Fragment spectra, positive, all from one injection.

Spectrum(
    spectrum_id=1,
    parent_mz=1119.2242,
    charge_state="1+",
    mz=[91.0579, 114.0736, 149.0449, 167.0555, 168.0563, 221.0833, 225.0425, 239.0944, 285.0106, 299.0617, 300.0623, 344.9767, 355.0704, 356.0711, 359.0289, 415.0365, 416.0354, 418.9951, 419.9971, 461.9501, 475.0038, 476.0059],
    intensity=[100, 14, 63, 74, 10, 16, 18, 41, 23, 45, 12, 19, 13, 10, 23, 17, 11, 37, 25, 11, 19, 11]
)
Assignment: Likely siloxane background ion. Retention time: 12.3 min.

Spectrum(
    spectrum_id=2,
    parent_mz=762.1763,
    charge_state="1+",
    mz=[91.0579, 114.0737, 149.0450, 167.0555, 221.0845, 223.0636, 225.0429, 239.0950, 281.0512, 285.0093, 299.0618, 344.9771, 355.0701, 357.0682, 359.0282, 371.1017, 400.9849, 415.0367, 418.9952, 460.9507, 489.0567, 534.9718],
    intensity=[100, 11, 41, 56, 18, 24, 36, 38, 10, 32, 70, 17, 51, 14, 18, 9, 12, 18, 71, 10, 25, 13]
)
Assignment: Likely siloxane background ion. Retention time: 12.3 min.

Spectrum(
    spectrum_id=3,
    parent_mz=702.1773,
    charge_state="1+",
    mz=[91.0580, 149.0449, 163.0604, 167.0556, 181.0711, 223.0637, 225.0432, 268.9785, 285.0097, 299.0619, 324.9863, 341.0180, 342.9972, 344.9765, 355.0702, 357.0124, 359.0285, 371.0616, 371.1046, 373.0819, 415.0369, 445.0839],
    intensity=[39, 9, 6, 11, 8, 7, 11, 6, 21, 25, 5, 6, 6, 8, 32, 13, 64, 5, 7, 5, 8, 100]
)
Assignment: Likely siloxane background ion. Retention time: 12.3 min.

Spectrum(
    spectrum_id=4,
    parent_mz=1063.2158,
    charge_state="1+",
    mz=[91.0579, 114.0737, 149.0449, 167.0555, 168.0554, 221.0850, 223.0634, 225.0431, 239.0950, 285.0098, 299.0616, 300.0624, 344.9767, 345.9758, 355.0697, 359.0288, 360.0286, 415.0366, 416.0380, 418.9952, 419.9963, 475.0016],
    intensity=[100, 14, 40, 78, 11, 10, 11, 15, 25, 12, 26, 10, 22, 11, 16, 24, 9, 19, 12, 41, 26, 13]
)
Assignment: Low-mass fragments fit 168.0554 C10H6N3+, 149.0449 C5H9O5+. No formula scored well. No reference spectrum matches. Retention time: 12.3 min.

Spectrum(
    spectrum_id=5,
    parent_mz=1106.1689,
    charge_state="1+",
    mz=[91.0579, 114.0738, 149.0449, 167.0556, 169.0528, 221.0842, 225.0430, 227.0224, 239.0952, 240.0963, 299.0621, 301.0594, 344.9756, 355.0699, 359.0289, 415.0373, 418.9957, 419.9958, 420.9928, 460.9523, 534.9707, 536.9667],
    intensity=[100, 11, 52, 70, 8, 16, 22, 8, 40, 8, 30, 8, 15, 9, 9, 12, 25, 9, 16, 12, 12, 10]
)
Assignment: Likely siloxane background ion. Retention time: 12.3 min.

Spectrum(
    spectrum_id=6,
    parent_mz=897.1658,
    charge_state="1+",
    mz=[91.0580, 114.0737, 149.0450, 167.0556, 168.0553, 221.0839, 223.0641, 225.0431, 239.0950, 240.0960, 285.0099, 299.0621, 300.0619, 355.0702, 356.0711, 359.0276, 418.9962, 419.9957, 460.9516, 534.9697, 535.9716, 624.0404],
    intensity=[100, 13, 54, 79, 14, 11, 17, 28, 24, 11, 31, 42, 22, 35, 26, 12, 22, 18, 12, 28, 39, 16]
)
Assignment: Likely siloxane background ion. This scan alone may not settle the call. Retention time: 12.3 min.

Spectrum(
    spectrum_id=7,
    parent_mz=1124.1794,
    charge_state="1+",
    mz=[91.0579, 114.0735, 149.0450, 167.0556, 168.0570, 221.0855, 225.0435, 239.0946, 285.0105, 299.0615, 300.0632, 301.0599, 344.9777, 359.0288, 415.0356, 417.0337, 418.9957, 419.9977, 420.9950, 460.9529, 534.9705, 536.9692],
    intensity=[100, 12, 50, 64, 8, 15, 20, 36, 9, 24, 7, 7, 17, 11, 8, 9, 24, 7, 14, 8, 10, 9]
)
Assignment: Likely siloxane background ion. Retention time: 12.3 min.

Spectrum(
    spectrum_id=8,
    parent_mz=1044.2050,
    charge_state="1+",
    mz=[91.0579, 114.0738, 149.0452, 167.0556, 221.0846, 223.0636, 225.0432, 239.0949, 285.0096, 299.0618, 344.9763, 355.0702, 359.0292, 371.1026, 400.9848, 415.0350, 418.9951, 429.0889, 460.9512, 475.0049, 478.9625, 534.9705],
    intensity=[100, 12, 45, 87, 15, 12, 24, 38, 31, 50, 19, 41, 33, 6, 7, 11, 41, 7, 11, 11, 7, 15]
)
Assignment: Likely siloxane background ion. Retention time: 12.4 min.

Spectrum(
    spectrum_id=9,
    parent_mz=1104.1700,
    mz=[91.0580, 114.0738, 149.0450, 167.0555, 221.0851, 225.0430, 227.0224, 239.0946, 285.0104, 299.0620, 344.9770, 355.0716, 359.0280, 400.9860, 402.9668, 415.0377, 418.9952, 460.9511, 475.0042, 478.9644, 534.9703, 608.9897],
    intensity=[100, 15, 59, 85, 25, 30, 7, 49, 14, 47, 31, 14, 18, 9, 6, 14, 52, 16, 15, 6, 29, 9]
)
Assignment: Likely siloxane background ion. Retention time: 12.4 min.

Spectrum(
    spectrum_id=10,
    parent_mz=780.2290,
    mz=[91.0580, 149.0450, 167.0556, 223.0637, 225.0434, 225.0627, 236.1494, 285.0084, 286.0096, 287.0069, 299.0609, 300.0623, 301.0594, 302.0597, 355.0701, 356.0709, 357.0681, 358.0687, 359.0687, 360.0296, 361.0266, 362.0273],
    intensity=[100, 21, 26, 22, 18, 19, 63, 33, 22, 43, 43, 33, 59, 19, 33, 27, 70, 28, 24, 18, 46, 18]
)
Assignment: Low-mass fragments fit 149.0450 C5H9O5+. No formula scored well. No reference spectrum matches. Retention time: 12.4 min.

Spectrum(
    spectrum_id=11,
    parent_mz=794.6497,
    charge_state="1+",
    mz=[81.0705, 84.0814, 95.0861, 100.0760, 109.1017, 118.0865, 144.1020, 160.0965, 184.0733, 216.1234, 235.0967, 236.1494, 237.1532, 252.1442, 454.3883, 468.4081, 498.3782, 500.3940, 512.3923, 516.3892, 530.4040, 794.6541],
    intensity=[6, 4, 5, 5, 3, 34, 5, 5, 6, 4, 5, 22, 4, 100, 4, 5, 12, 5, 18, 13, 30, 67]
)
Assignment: Best ion formula, uncertain: C47H88NO8+. Retention time: 12.4 min.

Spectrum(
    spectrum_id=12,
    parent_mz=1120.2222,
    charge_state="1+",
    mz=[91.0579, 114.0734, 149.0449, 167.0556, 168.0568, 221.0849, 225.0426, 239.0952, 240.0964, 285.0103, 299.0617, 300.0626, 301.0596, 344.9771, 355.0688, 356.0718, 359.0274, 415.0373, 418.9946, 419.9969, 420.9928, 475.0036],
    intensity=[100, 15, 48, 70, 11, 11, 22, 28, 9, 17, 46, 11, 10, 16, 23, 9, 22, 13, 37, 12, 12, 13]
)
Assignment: Likely siloxane background ion. Retention time: 12.4 min.

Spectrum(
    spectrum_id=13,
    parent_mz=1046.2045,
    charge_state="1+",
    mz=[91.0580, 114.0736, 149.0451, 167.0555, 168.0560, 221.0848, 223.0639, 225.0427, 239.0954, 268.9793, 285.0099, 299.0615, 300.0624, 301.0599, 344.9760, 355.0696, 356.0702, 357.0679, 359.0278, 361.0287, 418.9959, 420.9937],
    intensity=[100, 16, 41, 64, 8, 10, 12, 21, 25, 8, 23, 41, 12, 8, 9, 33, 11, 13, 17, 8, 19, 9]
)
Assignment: Likely siloxane background ion. Retention time: 12.4 min.

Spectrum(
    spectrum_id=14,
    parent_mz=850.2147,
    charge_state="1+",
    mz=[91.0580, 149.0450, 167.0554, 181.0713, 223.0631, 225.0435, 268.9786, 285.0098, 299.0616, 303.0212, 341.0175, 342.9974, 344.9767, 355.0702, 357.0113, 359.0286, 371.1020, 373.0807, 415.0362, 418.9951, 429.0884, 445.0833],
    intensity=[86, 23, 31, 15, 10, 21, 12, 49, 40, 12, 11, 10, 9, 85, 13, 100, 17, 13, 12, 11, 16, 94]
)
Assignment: Likely siloxane background ion. Retention time: 12.4 min.

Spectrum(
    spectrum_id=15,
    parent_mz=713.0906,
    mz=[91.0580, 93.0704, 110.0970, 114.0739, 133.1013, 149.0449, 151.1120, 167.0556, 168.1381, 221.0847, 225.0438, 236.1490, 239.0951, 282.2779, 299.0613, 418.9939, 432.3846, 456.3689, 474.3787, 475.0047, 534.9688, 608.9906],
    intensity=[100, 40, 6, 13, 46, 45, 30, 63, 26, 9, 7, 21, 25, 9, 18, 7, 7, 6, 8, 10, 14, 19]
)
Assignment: Likely siloxane background ion. This scan alone may not settle the call. Retention time: 12.5 min.

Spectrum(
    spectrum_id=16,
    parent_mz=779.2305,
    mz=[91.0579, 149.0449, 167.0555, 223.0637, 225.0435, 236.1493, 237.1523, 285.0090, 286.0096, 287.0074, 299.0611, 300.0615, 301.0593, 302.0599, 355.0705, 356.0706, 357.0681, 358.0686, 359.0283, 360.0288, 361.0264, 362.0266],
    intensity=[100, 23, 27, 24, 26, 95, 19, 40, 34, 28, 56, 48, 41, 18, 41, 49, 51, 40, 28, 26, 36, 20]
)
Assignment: Low-mass fragments fit 149.0449 C5H9O5+. No formula scored well. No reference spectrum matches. Retention time: 12.5 min.

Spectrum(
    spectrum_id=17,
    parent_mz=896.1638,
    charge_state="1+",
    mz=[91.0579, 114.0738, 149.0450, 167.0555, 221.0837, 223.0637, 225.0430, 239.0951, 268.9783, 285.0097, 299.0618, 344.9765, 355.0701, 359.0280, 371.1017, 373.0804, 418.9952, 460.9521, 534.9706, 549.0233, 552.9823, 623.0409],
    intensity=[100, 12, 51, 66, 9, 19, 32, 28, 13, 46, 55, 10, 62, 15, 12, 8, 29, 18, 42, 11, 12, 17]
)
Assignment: Likely siloxane background ion. This scan alone may not settle the call. Retention time: 12.5 min.

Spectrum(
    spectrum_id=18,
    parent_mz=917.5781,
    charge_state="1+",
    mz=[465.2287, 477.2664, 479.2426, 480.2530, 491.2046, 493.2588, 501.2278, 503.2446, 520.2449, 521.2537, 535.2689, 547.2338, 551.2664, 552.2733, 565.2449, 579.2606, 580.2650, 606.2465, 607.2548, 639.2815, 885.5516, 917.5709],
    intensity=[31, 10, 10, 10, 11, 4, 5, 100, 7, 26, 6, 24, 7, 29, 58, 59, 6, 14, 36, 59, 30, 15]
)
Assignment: Neutral losses: CH4O to 885.5516. Best ion formula, uncertain: C56H77N4O7+. Retention time: 12.5 min.
Possible structures for C56H76N4O7 [M+H]+ (probability): 0.27 C=Cc1c(C)c2cc3nc(c4c5nc(cc6[nH]c(cc1[nH]2)c(C)c6CC)C(C)=C5C(=O)OC4(OC)C(=O)OC)C(CCC(=O)OCC=C(C)CCCC(C)CCCC(C)CCCC(C)C)C3C | 0.04 C=Cc1c2[nH]c(c1C)C=C1N=C(C(=C(O)C(=O)OC)C3=NC(=CC4=NC(=C2)C(C)=C4CC)C(C)=C3C(=O)OC)C(CCC(=O)OCC=C(C)CCCC(C)CCCC(C)CCCC(C)C)C1C | 0.69 something else

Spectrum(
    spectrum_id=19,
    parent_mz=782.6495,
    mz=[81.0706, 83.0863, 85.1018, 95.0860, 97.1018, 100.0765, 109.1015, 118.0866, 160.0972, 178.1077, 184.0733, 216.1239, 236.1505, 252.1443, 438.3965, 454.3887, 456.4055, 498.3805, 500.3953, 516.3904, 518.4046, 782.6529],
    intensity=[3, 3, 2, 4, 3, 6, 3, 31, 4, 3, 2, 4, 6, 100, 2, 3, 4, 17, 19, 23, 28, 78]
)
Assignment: Best ion formula, uncertain: C46H88NO8+. Retention time: 12.5 min.

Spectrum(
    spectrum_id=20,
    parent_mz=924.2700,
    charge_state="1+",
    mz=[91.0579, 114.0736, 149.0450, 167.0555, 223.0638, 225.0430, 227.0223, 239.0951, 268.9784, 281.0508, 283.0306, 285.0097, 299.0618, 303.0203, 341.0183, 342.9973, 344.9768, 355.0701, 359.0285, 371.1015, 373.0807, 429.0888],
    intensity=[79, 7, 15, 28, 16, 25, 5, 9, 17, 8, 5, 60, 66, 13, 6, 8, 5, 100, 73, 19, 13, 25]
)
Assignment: Likely siloxane background ion. Retention time: 12.6 min.

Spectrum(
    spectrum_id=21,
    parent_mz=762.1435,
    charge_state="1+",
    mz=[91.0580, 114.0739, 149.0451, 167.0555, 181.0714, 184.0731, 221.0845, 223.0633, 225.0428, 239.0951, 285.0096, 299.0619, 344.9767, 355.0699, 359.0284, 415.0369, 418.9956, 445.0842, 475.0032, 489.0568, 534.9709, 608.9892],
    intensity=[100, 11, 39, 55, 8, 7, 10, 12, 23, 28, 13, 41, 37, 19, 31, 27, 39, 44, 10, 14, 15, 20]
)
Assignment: Likely siloxane background ion. Retention time: 12.6 min.

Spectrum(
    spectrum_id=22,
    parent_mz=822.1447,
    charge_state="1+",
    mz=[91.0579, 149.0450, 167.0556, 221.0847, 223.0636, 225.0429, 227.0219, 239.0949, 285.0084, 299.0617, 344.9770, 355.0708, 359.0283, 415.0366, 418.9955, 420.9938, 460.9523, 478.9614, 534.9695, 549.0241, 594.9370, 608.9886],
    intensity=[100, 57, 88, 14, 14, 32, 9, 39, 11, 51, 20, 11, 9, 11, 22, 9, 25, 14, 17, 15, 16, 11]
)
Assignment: Likely siloxane background ion. This scan alone may not settle the call. Retention time: 12.6 min.

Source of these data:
Source given for the study: environmental samples
MS platform: Q Exactive
Preparation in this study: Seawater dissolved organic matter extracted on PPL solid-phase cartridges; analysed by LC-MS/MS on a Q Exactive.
Run details: extract: PPL solid phase extraction; material: seawater dissolved organic matter (PPL extract); setting: coastal survey (SMART)
Data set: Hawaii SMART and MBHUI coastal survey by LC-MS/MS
Tags: DOM, Hawaii, Non-targeted LC-MS/MS
